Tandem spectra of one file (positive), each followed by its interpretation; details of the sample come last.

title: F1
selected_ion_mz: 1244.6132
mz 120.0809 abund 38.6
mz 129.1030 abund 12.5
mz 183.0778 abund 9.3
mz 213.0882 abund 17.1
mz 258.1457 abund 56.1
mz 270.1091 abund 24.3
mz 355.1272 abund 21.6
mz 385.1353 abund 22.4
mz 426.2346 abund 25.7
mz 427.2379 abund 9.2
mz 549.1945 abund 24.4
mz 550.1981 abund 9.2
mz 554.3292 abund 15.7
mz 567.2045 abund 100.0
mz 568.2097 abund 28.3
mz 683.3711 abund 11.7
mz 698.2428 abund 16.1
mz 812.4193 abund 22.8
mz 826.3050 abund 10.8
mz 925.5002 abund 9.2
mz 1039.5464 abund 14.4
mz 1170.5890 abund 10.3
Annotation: By mass alone: 129.1030 C6H13N2O+, 120.0809 C8H10N+. Often a marker: 120.0809 (phenylalanine immonium); isomers are possible. No formula scored well. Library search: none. tR 302 s.

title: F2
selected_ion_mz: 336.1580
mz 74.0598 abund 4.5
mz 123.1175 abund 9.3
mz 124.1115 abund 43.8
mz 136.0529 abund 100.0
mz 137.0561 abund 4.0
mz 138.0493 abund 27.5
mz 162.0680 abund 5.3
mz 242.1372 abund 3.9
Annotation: Ion formula probably C15H27ClNO5+. tR 333 s.
Assigned peaks: 74.0598 = C3H8NO+ | 123.1175 = C9H15+ | 136.0529 = C5H11ClNO+ | 162.0680 = C7H13ClNO+
Structure candidates for C15H26ClNO5 [M+H]+, most likely first: 15% CC1(C)CC(OC(=O)CCC(=O)O)CC(C)(C)N1OCCCl (in silico) | 85% none of these

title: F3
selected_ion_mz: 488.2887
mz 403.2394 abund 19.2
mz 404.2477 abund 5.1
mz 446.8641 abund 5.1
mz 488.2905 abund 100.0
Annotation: Ion formula probably C28H39N3NaO3+. A better scan would help confirm this. tR 310 s.
Assigned peaks: 404.2477 = C26H32N2O2+• | 488.2905 = C28H39N3NaO3+ precursor

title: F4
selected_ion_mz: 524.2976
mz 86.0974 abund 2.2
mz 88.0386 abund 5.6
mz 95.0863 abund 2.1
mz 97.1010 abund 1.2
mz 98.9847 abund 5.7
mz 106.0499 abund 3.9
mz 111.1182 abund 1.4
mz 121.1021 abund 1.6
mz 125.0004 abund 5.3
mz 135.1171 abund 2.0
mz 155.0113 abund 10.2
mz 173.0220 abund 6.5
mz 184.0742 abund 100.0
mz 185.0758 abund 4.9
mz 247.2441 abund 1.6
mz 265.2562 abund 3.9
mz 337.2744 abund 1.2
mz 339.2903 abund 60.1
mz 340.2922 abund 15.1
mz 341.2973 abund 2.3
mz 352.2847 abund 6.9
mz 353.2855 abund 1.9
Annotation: Tentatively the lipid LPS 18:1 (C24H46NO9P, [M+H]+). tR 388 s.
Assigned peaks: 98.9847 = H4O4P+ | 125.0004 = C2H6O4P+ | 155.0113 = C3H8O5P+ | 173.0220 = C3H10O6P+ | 184.0742 = C5H15NO4P+ | 339.2903 = C21H39O3+ | 352.2847 = C21H38NO3+

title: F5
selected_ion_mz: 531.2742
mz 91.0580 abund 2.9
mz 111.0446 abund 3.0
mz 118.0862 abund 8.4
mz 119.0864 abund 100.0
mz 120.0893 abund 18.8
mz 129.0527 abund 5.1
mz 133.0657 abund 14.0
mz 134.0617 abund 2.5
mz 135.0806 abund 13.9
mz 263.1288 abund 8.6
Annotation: By mass alone: 119.0864 C9H11+, 118.0862 C5H12NO2+. No formula scored well. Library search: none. tR 345 s.

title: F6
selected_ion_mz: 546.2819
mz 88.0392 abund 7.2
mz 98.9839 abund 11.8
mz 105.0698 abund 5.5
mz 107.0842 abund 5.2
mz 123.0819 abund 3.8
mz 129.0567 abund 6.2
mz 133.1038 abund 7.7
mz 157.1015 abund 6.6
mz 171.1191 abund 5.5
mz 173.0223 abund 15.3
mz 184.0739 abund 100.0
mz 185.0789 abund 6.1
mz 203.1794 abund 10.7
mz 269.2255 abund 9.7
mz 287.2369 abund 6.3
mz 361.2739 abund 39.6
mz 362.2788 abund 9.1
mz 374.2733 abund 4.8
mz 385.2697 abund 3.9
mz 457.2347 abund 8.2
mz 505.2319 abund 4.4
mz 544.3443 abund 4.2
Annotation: Likely the lipid LPS 20:4 (C26H44NO9P, [M+H]+). tR 368 s.
Assigned peaks: 88.0392 = C3H6NO2+ | 98.9839 = H4O4P+ | 105.0698 = C8H9+ | 157.1015 = C12H13+ | 173.0223 = C3H10O6P+ | 184.0739 = C5H15NO4P+ | 203.1794 = C15H23+ | 287.2369 = C20H31O+ | 361.2739 = C23H37O3+ | 457.2347 = C23H38O7P+ loss of C3H7NO2

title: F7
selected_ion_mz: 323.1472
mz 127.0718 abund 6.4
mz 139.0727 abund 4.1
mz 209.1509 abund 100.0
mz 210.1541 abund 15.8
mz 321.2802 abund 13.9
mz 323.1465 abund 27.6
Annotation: Ion formula C15H24NaO6+; adduct and structure open. A better scan would help confirm this. tR 323 s.

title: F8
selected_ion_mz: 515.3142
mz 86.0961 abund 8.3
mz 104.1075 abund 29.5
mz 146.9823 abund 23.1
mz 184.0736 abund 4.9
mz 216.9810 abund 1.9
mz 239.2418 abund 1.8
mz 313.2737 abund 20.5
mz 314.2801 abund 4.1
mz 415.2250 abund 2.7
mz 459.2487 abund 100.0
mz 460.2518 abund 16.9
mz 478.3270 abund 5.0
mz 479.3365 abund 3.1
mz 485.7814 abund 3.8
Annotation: By mass alone: 104.1075 C5H14NO+, 86.0961 C5H12N+. Often a marker: 104.1075 (choline); isomers are possible. No formula scored well. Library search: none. tR 386 s.

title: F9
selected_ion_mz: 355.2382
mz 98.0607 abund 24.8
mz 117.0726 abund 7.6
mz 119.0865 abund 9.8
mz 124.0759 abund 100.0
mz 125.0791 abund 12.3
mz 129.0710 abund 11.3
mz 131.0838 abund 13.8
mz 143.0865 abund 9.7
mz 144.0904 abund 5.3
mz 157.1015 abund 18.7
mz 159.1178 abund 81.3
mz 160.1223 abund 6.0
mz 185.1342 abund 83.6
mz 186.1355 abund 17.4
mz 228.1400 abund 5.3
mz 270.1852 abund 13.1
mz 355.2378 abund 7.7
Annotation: Ion formula probably C22H31N2O2+. tR 305 s.
Assigned peaks: 98.0607 = C5H8NO+ | 119.0865 = C9H11+ | 124.0759 = C7H10NO+ | 129.0710 = C10H9+ | 143.0865 = C11H11+ | 157.1015 = C12H13+ | 159.1178 = C12H15+ | 185.1342 = C14H17+ | 228.1400 = C15H18NO+ | 270.1852 = C18H24NO+ loss of C4H7NO | 355.2378 = C22H31N2O2+ precursor

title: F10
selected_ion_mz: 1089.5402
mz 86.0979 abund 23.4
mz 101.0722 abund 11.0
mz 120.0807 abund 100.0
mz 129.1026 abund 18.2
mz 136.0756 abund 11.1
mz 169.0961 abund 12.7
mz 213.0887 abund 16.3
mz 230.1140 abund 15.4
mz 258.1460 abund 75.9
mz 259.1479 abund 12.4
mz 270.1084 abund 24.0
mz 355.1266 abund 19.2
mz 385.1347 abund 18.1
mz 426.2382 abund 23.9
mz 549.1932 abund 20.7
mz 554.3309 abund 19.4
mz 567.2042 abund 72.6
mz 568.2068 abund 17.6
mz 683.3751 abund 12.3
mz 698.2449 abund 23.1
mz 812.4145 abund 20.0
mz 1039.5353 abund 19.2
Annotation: By mass alone: 120.0807 C8H10N+, 101.0722 C4H9N2O+. Often a marker: 120.0807 (phenylalanine immonium); isomers are possible. No formula scored well. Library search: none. tR 301 s.

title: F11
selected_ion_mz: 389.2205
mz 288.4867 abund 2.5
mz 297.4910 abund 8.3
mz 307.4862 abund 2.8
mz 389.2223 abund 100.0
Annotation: Ion formula probably C23H30N2NaO2+. A better scan would help confirm this. tR 325 s.

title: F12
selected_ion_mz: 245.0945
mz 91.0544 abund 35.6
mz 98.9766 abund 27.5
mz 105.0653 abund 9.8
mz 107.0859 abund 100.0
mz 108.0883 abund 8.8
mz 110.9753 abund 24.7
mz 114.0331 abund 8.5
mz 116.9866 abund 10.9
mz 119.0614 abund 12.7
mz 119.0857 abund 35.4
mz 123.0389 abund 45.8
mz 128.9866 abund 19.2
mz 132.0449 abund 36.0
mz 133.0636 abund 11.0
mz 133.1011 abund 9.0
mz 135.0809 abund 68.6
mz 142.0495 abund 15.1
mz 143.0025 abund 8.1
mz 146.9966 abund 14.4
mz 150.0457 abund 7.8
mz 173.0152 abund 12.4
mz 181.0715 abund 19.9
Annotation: By mass alone: 135.0809 C9H11O+, 133.1011 C10H13+, 119.0857 C9H11+, 119.0614 C7H7N2+, 107.0859 C8H11+, 91.0544 C7H7+. Often a marker: 91.0544 (benzyl or tropylium); isomers are possible. No formula scored well. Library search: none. tR 343 s.

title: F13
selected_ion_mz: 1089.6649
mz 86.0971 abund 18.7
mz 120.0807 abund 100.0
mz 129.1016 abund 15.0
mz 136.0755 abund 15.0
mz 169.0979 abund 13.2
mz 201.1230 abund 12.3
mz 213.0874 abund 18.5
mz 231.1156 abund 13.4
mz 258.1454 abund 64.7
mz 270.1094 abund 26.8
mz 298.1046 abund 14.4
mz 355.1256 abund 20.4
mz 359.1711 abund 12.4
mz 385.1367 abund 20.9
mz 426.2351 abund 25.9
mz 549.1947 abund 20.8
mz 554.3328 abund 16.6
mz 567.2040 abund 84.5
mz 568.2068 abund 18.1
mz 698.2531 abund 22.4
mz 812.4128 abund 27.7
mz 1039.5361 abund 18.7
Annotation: By mass alone: 169.0979 C8H13N2O2+, 120.0807 C8H10N+, 86.0971 C5H12N+. Often a marker: 120.0807 (phenylalanine immonium), 86.0971 (leucine or isoleucine immonium); isomers are possible. No formula scored well. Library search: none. tR 302 s.

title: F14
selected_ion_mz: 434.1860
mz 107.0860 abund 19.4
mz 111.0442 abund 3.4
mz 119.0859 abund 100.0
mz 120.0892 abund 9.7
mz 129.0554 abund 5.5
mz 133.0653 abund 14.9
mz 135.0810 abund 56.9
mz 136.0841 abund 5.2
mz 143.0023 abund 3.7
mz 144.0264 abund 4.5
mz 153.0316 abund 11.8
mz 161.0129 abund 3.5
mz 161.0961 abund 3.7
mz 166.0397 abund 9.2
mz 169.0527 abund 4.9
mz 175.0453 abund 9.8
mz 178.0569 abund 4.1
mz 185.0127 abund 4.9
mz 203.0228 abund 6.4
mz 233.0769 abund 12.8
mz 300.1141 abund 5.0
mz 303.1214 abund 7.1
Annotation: By mass alone: 135.0810 C9H11O+, 129.0554 C6H9O3+, 119.0859 C9H11+, 107.0860 C8H11+. No formula scored well. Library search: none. tR 343 s.

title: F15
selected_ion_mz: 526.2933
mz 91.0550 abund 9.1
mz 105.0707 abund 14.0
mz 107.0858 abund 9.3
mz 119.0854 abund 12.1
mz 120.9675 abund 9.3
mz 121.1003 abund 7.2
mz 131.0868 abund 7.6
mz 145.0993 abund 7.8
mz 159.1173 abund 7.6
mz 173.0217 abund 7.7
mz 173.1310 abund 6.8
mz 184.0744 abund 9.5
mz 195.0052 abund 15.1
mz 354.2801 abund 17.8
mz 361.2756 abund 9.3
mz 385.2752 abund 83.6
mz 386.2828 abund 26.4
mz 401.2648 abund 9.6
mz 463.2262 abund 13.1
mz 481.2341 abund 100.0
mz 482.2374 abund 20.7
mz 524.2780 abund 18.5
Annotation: Ion formula probably C27H45NO7P+. Class: Glycerophospholipids. tR 372 s.
Assigned peaks: 91.0550 = C7H7+ | 105.0707 = C8H9+ | 107.0858 = C8H11+ | 119.0854 = C9H11+ | 131.0868 = C10H11+ | 159.1173 = C12H15+ | 173.0217 = C3H10O6P+ | 184.0744 = C5H15NO4P+ | 195.0052 = C5H8O6P+ | 361.2756 = C23H37O3+ | 385.2752 = C25H37O3+ | 386.2828 = C21H41NO3P+ | 463.2262 = C25H36O6P+ loss of C2H9NO

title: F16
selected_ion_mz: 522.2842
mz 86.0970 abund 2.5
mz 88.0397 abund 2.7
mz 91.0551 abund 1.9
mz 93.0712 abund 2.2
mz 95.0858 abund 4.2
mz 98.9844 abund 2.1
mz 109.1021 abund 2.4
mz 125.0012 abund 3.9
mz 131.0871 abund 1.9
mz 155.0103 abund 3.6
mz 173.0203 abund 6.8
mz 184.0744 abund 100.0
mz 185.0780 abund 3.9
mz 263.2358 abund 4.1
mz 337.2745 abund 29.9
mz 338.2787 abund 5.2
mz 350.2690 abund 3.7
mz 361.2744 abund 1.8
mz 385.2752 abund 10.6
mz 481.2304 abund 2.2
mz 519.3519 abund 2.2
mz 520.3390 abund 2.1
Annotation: Tentatively the lipid LPS 18:2 (C24H44NO9P, [M+H]+). tR 367 s.
Assigned peaks: 95.0858 = C7H11+ | 184.0744 = C5H15NO4P+ | 337.2745 = C21H37O3+

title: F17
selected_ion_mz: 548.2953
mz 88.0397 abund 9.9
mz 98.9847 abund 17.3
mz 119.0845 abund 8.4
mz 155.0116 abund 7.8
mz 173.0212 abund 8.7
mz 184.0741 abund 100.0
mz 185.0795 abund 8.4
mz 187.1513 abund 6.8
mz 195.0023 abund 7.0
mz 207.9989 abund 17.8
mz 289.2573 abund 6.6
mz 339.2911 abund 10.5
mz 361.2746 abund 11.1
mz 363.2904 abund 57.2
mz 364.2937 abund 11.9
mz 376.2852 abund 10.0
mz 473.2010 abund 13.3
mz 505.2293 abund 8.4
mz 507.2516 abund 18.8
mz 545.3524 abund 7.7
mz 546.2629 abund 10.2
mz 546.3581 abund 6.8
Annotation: C26H47NO9P+; most likely C26H46NO9P as [M+H]+. No structure assigned. Class: Glycerophospholipids. tR 381 s.
Assigned peaks: 88.0397 = C3H6NO2+ | 98.9847 = H4O4P+ | 155.0116 = C3H8O5P+ | 173.0212 = C3H10O6P+ | 184.0741 = C5H15NO4P+ | 339.2911 = C21H39O3+ | 361.2746 = C23H37O3+ | 363.2904 = C23H39O3+ | 376.2852 = C23H38NO3+

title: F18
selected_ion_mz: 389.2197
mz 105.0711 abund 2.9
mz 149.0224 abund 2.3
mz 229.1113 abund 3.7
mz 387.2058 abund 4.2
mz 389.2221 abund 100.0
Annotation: Ion formula probably C23H30N2NaO2+. A better scan would help confirm this. tR 323 s.
Assigned peaks: 105.0711 = C8H9+ | 229.1113 = C14H15NO2+• | 389.2221 = C23H30N2NaO2+ precursor

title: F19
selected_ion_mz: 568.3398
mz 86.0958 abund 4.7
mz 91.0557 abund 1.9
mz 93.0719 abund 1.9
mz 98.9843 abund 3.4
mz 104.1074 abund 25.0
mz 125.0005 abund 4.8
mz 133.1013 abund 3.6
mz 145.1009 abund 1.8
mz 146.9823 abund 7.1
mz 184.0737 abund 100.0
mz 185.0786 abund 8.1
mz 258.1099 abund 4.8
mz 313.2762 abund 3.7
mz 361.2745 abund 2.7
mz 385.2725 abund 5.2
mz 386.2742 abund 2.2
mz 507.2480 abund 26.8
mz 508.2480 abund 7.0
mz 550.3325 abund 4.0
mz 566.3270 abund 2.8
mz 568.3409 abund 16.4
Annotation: Likely the lipid LPC 22:6 (C30H50NO7P, [M+H]+). tR 374 s.
Assigned peaks: 86.0958 = C5H12N+ | 104.1074 = C5H14NO+ | 125.0005 = C2H6O4P+ | 184.0737 = C5H15NO4P+ | 258.1099 = C8H21NO6P+ | 385.2725 = C18H42O6P+ | 550.3325 = C30H49NO6P+ loss of H2O | 568.3409 = C30H51NO7P+ precursor

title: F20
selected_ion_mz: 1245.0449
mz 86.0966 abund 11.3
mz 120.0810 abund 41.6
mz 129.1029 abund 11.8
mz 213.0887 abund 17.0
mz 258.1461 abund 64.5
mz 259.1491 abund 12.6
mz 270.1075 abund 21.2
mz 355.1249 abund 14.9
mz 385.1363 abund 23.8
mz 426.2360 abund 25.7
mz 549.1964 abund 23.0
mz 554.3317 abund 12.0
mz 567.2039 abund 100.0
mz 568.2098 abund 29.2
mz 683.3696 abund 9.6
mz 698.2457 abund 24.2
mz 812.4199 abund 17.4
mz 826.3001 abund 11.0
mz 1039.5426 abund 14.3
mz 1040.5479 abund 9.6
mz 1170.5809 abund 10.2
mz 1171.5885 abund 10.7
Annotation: By mass alone: 129.1029 C6H13N2O+, 120.0810 C8H10N+, 86.0966 C5H12N+. Often a marker: 120.0810 (phenylalanine immonium); isomers are possible. No formula scored well. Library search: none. tR 302 s.

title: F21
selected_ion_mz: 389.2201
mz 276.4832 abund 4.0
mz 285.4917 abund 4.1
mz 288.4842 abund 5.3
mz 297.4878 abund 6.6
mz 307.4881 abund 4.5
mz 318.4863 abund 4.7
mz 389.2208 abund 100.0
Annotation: Ion formula probably C21H25N8+. A better scan would help confirm this. tR 321 s.

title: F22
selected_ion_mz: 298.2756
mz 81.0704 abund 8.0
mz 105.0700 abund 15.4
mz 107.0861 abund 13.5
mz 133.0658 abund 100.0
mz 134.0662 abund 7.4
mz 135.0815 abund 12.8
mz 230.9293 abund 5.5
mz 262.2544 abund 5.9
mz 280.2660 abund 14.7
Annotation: Ion formula probably C18H36NO2+. A better scan would help confirm this. tR 342 s.

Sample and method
Source: Mus musculus
MS platform: impact
Preparation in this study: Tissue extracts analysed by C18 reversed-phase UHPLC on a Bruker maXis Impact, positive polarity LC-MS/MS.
Sample metadata: method: C18 RP-UHPLC positive maXis Impact; treatment: Candida colonization; material: vagina
Keywords: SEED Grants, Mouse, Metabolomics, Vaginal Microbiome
